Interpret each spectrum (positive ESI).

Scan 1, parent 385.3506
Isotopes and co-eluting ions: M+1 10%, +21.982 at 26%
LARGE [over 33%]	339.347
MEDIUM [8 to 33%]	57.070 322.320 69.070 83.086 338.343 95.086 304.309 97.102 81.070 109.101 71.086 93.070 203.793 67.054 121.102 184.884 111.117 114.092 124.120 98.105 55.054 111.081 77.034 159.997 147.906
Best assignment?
Likely formula C23H45NO3 ([M+H]+, ion C23H46NO3+). What was isolated is the M+1 isotope of that ion. Estimated probability 0.91. Retention 642 s. CE 35.

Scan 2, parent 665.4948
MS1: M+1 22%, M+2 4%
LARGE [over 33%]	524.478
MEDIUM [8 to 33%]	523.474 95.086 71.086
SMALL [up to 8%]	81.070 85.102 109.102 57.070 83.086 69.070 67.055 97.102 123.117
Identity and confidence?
Ion formula C35H71NO8P+; adduct and structure open. What was isolated is the M+1 isotope of that ion. Retention 643 s. CE 35.

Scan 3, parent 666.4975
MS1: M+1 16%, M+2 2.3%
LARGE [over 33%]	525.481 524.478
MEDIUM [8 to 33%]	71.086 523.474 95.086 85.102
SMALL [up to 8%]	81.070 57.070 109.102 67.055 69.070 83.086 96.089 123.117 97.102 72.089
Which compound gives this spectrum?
Tentative composition C35H71NO8P+. What was isolated is the M+2 isotope of that ion. Estimated probability 0.68. Retention 643 s. CE 35.

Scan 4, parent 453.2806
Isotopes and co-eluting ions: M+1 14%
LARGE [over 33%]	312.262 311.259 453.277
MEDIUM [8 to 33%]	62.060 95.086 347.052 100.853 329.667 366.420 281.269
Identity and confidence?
Ion formula C21H43NO7P+; adduct and structure open. What was isolated is the M+1 isotope of that ion. Retention 644 s. CE 35.

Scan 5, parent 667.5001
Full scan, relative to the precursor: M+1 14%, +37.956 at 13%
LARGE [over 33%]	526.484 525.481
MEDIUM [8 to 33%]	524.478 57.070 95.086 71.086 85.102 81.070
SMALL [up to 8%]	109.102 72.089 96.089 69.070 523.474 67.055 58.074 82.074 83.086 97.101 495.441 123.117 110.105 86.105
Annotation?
Neutral losses: C2H8NO4P to 526.484. Low-mass fragments fit 109.102 C8H13+, 95.086 C7H11+, 85.102 C6H13+, 81.070 C6H9+, 71.086 C5H11+, 69.070 C5H9+, 57.070 C4H9+. Retention 644 s. CE 35.

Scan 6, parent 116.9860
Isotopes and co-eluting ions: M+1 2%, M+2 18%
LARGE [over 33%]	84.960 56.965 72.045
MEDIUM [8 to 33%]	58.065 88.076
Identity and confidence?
Reads as inorganic or metal-containing ion. Estimated probability 0.80. Retention 645 s. CE 35.

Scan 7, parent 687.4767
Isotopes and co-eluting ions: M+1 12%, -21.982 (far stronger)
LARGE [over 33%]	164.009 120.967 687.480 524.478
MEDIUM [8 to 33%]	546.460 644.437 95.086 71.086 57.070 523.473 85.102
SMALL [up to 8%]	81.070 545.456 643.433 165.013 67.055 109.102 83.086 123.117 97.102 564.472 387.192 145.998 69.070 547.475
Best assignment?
Ion formula C35H70NNaO8P+; adduct and structure open. What was isolated is the M+1 isotope of that ion. Retention 645 s. CE 35.

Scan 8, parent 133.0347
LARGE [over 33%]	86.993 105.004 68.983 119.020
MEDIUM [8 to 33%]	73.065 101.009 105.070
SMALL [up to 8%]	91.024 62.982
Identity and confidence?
Reads as magnesium adduct ion (MgC3H9O4+). Estimated probability 0.97. The spectrum may be mixed. Retention 646 s. CE 35.

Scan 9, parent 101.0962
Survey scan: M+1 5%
LARGE [over 33%]	59.050 [C3H7O+ loss of C3H6]
MEDIUM [8 to 33%]	69.070 [C5H9+ loss of CH4O] 101.096 [precursor] 55.054 [C4H7+ loss of C2H6O]
SMALL [up to 8%]	55.023 55.056
Best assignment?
Likely formula C6H12O ([M+H]+, ion C6H13O+). Class: Organooxygen compounds. Estimated probability 0.86. Retention 646 s. CE 35.
Ranked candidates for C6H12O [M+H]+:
Methyl isobutyl ketone, CC(=O)CC(C)C 0.30
1-methoxypent-1-ene, CCCC=COC 0.21
1-methoxy-3-methylbut-1-ene, COC=CC(C)C 0.07
something else 0.42

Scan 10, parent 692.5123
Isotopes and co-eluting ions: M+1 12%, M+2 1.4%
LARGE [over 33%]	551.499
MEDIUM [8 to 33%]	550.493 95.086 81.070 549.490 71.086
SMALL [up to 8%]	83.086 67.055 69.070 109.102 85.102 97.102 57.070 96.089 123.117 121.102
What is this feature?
Low-mass fragments fit 109.102 C8H13+, 95.086 C7H11+, 85.102 C6H13+, 83.086 C6H11+, 81.070 C6H9+, 71.086 C5H11+, 69.070 C5H9+, 67.055 C5H7+. Retention 647 s. CE 35.

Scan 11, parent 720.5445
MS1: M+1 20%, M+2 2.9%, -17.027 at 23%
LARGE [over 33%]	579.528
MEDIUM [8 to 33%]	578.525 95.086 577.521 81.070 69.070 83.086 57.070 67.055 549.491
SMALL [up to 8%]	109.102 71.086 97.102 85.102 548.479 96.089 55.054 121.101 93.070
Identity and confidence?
Tentative composition C39H77NO8P+. What was isolated is the M+2 isotope of that ion. Estimated probability 0.64. Retention 648 s. CE 35.

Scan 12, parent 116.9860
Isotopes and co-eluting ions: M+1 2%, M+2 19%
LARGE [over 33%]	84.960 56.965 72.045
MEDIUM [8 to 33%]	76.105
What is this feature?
Reads as inorganic or metal-containing ion. A better scan would help confirm this. Estimated probability 0.78. Retention 650 s. CE 35.

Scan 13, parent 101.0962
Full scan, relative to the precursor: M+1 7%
LARGE [over 33%]	59.049 [C3H7O+ loss of C3H6]
MEDIUM [8 to 33%]	101.096 [precursor] 69.070 [C5H9+ loss of CH4O]
SMALL [up to 8%]	55.054 [C4H7+ loss of C2H6O] 77.040
Which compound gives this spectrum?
Likely formula C6H12O ([M+H]+, ion C6H13O+). Class: Organooxygen compounds. Estimated probability 0.86. Retention 651 s. CE 35.
Ranked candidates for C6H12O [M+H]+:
Methyl isobutyl ketone, CC(=O)CC(C)C 0.30
1-methoxypent-1-ene, CCCC=COC 0.21
1-methoxy-3-methylbut-1-ene, COC=CC(C)C 0.07
something else 0.42

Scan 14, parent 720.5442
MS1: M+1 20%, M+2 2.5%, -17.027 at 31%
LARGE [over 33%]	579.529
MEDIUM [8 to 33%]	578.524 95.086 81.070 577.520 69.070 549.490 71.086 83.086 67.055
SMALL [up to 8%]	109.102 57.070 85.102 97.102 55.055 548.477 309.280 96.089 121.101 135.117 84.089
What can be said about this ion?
Tentative composition C39H77NO8P+. What was isolated is the M+2 isotope of that ion. Estimated probability 0.61. Retention 653 s. CE 35.

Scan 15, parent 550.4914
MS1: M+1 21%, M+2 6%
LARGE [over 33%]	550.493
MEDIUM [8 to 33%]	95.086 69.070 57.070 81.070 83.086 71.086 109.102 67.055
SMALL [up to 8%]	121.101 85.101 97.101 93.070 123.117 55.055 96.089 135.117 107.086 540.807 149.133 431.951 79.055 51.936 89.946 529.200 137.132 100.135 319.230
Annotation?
Tentative composition C35H65O4+. Retention 653 s. CE 35.

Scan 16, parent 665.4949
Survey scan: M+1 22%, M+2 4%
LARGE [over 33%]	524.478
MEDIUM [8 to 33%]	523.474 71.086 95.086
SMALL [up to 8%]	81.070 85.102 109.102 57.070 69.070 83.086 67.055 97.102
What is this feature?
Ion formula C35H71NO8P+; adduct and structure open. What was isolated is the M+1 isotope of that ion. Retention 654 s. CE 35.

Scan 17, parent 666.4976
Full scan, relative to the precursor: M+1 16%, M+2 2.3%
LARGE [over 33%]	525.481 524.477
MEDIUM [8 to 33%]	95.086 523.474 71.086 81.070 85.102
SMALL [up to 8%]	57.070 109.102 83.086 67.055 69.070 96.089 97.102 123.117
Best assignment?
Tentative composition C35H71NO8P+. Class: Glycerophospholipids. What was isolated is the M+2 isotope of that ion. Estimated probability 0.86. Retention 654 s. CE 35.

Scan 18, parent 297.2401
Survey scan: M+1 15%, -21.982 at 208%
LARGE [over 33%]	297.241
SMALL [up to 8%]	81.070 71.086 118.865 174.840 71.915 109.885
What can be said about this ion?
Ion formula C16H34NaO3+; adduct and structure open. Another ion of the same compound would help confirm this. Retention 654 s. CE 35.

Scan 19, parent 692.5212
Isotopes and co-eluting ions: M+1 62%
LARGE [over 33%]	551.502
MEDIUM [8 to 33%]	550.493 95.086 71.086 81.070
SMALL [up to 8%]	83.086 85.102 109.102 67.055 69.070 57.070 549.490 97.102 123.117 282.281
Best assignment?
Ion formula C37H75NO8P+; adduct and structure open. Retention 654 s. CE 35.

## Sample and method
Species: Vibrio cholerae
Instrument: Thermo Fusion Orbitrap
Method: rp pos
Strain: N16961 background
Material: bacterial cells
Run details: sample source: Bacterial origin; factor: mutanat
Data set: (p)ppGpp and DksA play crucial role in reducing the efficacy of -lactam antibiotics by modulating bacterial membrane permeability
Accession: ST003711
